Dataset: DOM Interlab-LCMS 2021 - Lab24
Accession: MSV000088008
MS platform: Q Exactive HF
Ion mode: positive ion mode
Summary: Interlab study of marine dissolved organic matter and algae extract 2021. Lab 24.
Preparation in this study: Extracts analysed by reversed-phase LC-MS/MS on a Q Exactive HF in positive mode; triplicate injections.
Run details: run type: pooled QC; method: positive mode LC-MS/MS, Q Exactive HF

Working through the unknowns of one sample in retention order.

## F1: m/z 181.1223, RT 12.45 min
above 20% of base peak: m/z 181.1224 [C11H17O2+ precursor], 123.0805 [C8H11O+ (loss of C3H6O)], 106.0370
below 20%: m/z 163.1483, 105.0337, 135.1170 [C10H15+ (loss of CH2O2)], 121.1013 [C9H13+ (loss of C2H4O2)], 163.1119 [C11H15O+ (loss of H2O)], 107.0855 [C8H11+ (loss of C3H6O2)], 93.0699 [C7H9+ (loss of C4H8O2)], 95.0856 [C7H11+ (loss of C4H6O2)], 97.0286 [C5H5O2+ (loss of C6H12)], 123.1170 [C9H15+ (loss of C2H2O2)], 163.0755, 56.9652, 81.0699 [C6H9+], 135.0807 [C9H11O+ (loss of C2H6O)], 139.0754 [C8H11O2+ (loss of C3H6)]
ID: C11H17O2+; most likely C11H16O2 as [M+H]+. No structure assigned.

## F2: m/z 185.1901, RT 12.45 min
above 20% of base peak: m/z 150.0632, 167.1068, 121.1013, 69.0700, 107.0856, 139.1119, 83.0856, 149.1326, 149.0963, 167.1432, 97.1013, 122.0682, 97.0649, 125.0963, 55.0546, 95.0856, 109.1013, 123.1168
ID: C12H25O+; most likely C12H24O as [M+H]+. No structure assigned. Much of the strong signal is not assigned to this ion.

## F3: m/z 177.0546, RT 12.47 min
above 20% of base peak: m/z 149.0235 [C8H5O3+ (loss of C2H4)]
below 20%: m/z 159.0805, 101.0598, 131.0857, 159.1169, 177.0548 [C10H9O3+ precursor], 117.0699, 121.1013, 115.0754, 59.0494, 146.9613, 107.0856, 117.0547, 95.0856, 167.0339, 135.0806, 81.0700, 159.1381
ID: Tentatively Monoethyl phthalate, CCOC(=O)c1ccccc1C(=O)O or a related isomer (C10H10O4, [M+H-H2O]+).
Ranked candidates for C10H10O4 [M+H-H2O]+: Monoethyl phthalate, CCOC(=O)c1ccccc1C(=O)O (27%); other (73%)

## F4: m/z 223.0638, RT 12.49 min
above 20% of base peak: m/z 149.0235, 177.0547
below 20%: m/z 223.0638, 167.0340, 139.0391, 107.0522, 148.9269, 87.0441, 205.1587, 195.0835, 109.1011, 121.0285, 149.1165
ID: Reads as calcium adduct ion (CaC10H15O3+).

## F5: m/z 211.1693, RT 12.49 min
above 20% of base peak: m/z 105.0336, 211.1694 [C13H23O2+ precursor], 109.1013 [C8H13+], 95.0855 [C7H11+], 175.1482 [C13H19+ (loss of 2 H2O)]
below 20%: m/z 193.1593 [C13H21O+ (loss of H2O)], 141.0911 [C8H13O2+ (loss of C5H10)], 165.0911, 123.1169 [C9H15+ (loss of C4H8O2)], 107.0855 [C8H11+], 193.1225, 165.1638 [C12H21+ (loss of CH2O2)], 133.1012 [C10H13+ (loss of C3H10O2)], 151.1116 [C10H15O+ (loss of C3H8O)], 123.0804 [C8H11O+ (loss of C5H12O)], 127.0755 [C7H11O2+ (loss of C6H12)], 81.0699 [C6H9+], 137.0963 [C9H13O+ (loss of C4H10O)]
ID: C13H23O2+; most likely C13H22O2 as [M+H]+. No structure assigned.

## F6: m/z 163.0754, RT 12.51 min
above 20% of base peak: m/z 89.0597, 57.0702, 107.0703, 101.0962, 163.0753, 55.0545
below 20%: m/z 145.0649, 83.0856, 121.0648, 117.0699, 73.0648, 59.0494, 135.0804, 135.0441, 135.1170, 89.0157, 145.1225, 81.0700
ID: The ion is C10H11O2+.

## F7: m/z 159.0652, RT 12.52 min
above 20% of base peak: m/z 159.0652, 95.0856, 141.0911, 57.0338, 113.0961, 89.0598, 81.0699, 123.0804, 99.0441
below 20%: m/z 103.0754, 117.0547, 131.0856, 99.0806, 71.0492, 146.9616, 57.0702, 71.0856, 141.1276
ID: C7H11O4+; most likely C7H10O4 as [M+H]+. No structure assigned.

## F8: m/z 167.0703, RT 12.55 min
above 20% of base peak: m/z 121.0648 [C8H9O+ (loss of CH2O2)], 107.0855, 121.1013, 149.0598 [C9H9O2+ (loss of H2O)], 149.0962, 149.1326, 149.0450, 93.0700 [C7H9+ (loss of C2H2O3)], 139.0755 [C8H11O2+ (loss of CO)]
below 20%: m/z 111.0206, 109.0649 [C7H9O+ (loss of C2H2O2)], 97.0285 [C5H5O2+ (loss of C4H6O)], 105.0336 [C7H5O+ (loss of C2H6O2)], 125.0961, 139.1118, 149.0238, 123.1169, 81.0699 [C6H9+ (loss of C3H2O3)]
ID: C9H11O3+; most likely C9H10O3 as [M+H]+. No structure assigned.

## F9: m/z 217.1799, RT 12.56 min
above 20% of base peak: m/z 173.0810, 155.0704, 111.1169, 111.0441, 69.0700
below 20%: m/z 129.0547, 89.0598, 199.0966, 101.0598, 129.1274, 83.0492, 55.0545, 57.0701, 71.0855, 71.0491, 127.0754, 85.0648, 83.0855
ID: C12H25O3+; most likely C12H24O3 as [M+H]+. No structure assigned.

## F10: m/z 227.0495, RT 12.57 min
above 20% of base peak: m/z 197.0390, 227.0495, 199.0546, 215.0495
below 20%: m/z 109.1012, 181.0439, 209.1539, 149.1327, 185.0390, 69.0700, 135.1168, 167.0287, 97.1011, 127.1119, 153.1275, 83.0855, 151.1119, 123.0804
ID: Mass differences fit CO to 199.0546, CH2O to 197.0390, C2H2O to 185.0390, CH2O2 to 181.0439. Small ions: 123.0804 C8H11O+, 69.0700 C5H9+.

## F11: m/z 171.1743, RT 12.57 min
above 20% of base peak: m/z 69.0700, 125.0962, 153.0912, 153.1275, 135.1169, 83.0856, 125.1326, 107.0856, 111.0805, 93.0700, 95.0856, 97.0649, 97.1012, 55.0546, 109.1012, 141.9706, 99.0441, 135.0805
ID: C11H23O+; most likely C11H22O as [M+H]+. No structure assigned. Much of the strong signal is not assigned to this ion.

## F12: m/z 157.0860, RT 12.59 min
above 20% of base peak: m/z 69.0700 [C5H9+ (loss of C3H4O3)], 139.1118, 97.1012, 121.1012, 139.0755 [C8H11O2+ (loss of H2O)], 97.0649 [C6H9O+ (loss of C2H4O2)], 111.0805 [C7H11O+ (loss of CH2O2)], 93.0700 [C7H9+ (loss of CH2O2 + H2O)], 111.1169, 81.0699 [C6H9+ (loss of C2H4O3)], 95.0856 [C7H11+ (loss of CH2O3)], 55.0546 [C4H7+], 83.0856 [C6H11+ (loss of C2H2O3)]
below 20%: m/z 157.0857 [C8H13O3+ precursor], 83.0491 [C5H7O+ (loss of C3H6O2)], 79.0543 [C6H7+ (loss of C2H6O3)], 57.0702 [C4H9+], 67.0544 [C5H7+ (loss of C3H6O3)]
ID: C8H13O3+; most likely C8H12O3 as [M+H]+. No structure assigned.

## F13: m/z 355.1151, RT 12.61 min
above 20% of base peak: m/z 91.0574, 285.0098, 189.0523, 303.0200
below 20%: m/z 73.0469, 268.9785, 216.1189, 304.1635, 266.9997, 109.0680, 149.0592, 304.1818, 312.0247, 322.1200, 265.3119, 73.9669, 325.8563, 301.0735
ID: Likely siloxane background ion.

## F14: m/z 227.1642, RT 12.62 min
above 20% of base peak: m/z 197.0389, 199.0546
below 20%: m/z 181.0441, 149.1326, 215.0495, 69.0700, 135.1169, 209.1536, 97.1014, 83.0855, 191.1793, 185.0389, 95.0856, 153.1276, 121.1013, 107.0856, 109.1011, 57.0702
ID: C13H23O3+; most likely C13H22O3 as [M+H]+. No structure assigned.

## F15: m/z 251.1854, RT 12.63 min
above 20% of base peak: m/z 59.0494 [C3H7O+], 117.0911 [C6H13O2+]
below 20%: m/z 191.1798, 98.9842, 251.1855 [C12H27O5+ precursor], 233.1901, 139.0393, 152.0470, 175.1331 [C9H19O3+ (loss of C3H8O2)], 121.0285, 219.7884, 57.0338 [C3H5O+], 109.1016 [C8H13+], 121.0651, 233.0364, 153.0701, 174.9924, 149.0238
ID: Tentatively Tetrapropylene glycol, CC(O)COC(C)COC(C)COC(C)CO or a related isomer (C12H26O5, [M+H]+). Class: Organooxygen compounds.
Ranked candidates for C12H26O5 [M+H]+: Tetrapropylene glycol, CC(O)COC(C)COC(C)COC(C)CO (29%); CC(O)COC(C)COCC(C)OCC(C)O (8%); CC(O)COCC(C)OC(C)COCC(C)O (3%); other (60%)

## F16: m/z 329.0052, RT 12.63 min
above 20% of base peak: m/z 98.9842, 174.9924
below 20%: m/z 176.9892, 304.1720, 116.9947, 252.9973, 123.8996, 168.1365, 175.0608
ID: Tentative composition C9H19Cl3O4P+. Class: Organic phosphoric acids and derivatives. What was isolated is the M+2 isotope of that ion.

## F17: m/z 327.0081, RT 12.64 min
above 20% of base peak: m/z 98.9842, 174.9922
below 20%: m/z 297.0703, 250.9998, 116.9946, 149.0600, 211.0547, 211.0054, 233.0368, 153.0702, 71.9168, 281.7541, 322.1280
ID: Tentative composition C9H19Cl3O4P+. Class: Organic phosphoric acids and derivatives.
Ranked candidates for C9H18Cl3O4P [M+H]+: Tris(1-chloro-2-propyl)phosphate, CC(CCl)OP(=O)(OC(C)CCl)OC(C)CCl (30%); Tris(2-chloropropyl) phosphate, CC(Cl)COP(=O)(OCC(C)Cl)OCC(C)Cl (4%); other (66%)

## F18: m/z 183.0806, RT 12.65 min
above 20% of base peak: m/z 105.0336 [C7H5O+ (loss of C6H6)], 183.0806 [C13H11O+ precursor]
below 20%: m/z 95.0856, 123.1170, 98.9843, 165.1276, 109.1013, 123.0805, 137.1326, 165.0912, 81.0699, 137.0962, 127.0155, 147.1170, 121.1013, 57.0702, 95.0492, 131.9744
ID: Tentatively Benzophenone, O=C(c1ccccc1)c1ccccc1 or a related isomer (C13H10O, [M+H]+).
Ranked candidates for C13H10O [M+H]+: Benzophenone, O=C(c1ccccc1)c1ccccc1 (43%); other (57%)

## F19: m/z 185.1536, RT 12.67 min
above 20% of base peak: m/z 167.1068, 107.0856 [C8H11+ (loss of C3H10O2)], 121.1013 [C9H13+ (loss of C2H8O2)], 69.0700 [C5H9+], 139.1119 [C9H15O+ (loss of C2H6O)], 83.0856 [C6H11+], 149.1327 [C11H17+ (loss of 2 H2O)], 185.1537 [C11H21O2+ precursor], 97.1012 [C7H13+ (loss of C4H8O2)], 167.1431 [C11H19O+ (loss of H2O)], 149.0962, 125.0962 [C8H13O+ (loss of C3H8O)], 93.0700 [C7H9+ (loss of C4H12O2)], 97.0649 [C6H9O+ (loss of C5H12O)], 111.0805 [C7H11O+ (loss of C4H10O)], 161.9730, 55.0546 [C4H7+], 71.0492 [C4H7O+]
ID: The ion is C11H21O2+.

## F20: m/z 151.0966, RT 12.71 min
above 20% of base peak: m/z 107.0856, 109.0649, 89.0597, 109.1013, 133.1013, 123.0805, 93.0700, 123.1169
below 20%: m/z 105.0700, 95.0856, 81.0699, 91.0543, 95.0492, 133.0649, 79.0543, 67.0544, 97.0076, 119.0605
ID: C6H15O4+; most likely C6H14O4 as [M+H]+. No structure assigned. Much of the strong signal is not assigned to this ion.

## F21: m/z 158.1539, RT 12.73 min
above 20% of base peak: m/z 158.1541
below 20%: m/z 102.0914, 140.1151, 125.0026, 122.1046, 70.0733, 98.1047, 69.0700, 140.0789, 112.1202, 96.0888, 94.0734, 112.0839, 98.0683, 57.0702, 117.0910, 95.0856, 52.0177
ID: C9H20NO+; most likely C9H19NO as [M+H]+. No structure assigned.

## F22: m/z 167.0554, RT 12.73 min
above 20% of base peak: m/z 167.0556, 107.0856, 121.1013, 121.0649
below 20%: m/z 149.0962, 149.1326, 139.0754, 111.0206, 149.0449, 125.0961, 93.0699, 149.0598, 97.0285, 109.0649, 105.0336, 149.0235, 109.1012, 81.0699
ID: Mass differences fit H2O to 149.0449. Small ions: 149.0449 C5H9O5+.

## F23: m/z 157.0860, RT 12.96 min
above 20% of base peak: m/z 69.0700 [C5H9+ (loss of C3H4O3)], 139.1118, 97.1013, 139.0755 [C8H11O2+ (loss of H2O)], 121.1013, 93.0700 [C7H9+ (loss of CH2O2 + H2O)], 111.1169, 97.0649 [C6H9O+ (loss of C2H4O2)], 111.0805 [C7H11O+ (loss of CH2O2)], 81.0699 [C6H9+ (loss of C2H4O3)], 95.0856 [C7H11+ (loss of CH2O3)], 55.0546 [C4H7+], 83.0856 [C6H11+ (loss of C2H2O3)]
below 20%: m/z 157.0856 [C8H13O3+ precursor], 83.0492 [C5H7O+ (loss of C3H6O2)], 79.0543 [C6H7+ (loss of C2H6O3)], 67.0544 [C5H7+ (loss of C3H6O3)], 57.0702 [C4H9+]
ID: C8H13O3+; most likely C8H12O3 as [M+H]+. No structure assigned.

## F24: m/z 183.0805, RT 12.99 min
above 20% of base peak: m/z 105.0335 [C7H5O+ (loss of C6H6)], 183.0805 [C13H11O+ precursor]
below 20%: m/z 95.0855, 123.1168, 165.1275, 123.0804, 109.1013, 137.1326, 147.1168, 81.0699, 137.0962, 98.9842, 165.0912, 127.0156, 121.1012, 131.9744, 107.0855, 113.9639
ID: Tentatively Benzophenone, O=C(c1ccccc1)c1ccccc1 or a related isomer (C13H10O, [M+H]+).
Ranked candidates for C13H10O [M+H]+: Benzophenone, O=C(c1ccccc1)c1ccccc1 (43%); other (57%)

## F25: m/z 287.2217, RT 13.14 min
above 20% of base peak: m/z 111.1169 [C8H15+], 69.0700 [C5H9+]
below 20%: m/z 270.9753, 199.1697 [C12H23O2+ (loss of C4H8O2)], 203.1276 [C10H19O4+ (loss of C6H12)], 150.0551, 52.9037
ID: Likely 2,2,4-Trimethyl-1,3-pentadienol diisobutyrate, CC(C)C(=O)OCC(C)(C)C(OC(=O)C(C)C)C(C)C or a close isomer (C16H30O4, [M+H]+). Class: Carboxylic acids and derivatives.
Ranked candidates for C16H30O4 [M+H]+: 2,2,4-Trimethyl-1,3-pentadienol diisobutyrate, CC(C)C(=O)OCC(C)(C)C(OC(=O)C(C)C)C(C)C (45%); other (55%)
